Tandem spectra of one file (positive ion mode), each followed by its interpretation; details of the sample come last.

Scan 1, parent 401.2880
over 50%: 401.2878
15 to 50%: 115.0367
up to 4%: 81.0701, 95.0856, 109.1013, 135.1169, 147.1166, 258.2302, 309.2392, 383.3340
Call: C20H42NaO6+; most likely C20H42O6 as [M+Na]+. No structure assigned. This scan alone may not settle the call. Retention 5.1 min.
Peak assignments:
401.2878: C20H42NaO6+ precursor
309.2392: C17H34NaO3+ (loss of C3H8O3)
147.1166: C11H15+
135.1169: C10H15+
115.0367: C3H8NaO3+
109.1013: C8H13+
95.0856: C7H11+
81.0701: C6H9+

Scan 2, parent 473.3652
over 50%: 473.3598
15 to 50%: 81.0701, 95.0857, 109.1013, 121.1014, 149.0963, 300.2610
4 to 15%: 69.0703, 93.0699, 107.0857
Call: Best ion formula, uncertain: C30H49O4+. Retention 5.1 min.
Peak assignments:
473.3598: C30H49O4+ precursor
149.0963: C10H13O+
121.1014: C9H13+
109.1013: C8H13+
107.0857: C8H11+
95.0857: C7H11+
93.0699: C7H9+
81.0701: C6H9+
69.0703: C5H9+

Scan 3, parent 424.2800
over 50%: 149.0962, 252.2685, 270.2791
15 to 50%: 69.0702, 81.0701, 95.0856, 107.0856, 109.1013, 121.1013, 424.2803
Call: Best ion formula, uncertain: C20H43NO6P+. This scan alone may not settle the call. Retention 5.1 min.
Peak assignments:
424.2803: C20H43NO6P+ precursor
270.2791: C17H36NO+
252.2685: C17H34N+
149.0962: C10H13O+
121.1013: C9H13+
109.1013: C8H13+
107.0856: C8H11+
95.0856: C7H11+
81.0701: C6H9+
69.0702: C5H9+

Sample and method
Sample origin: Rattus norvegicus
Instrument: Q Exactive
Sample metadata: material: feces
Data set: ONR RatStudy
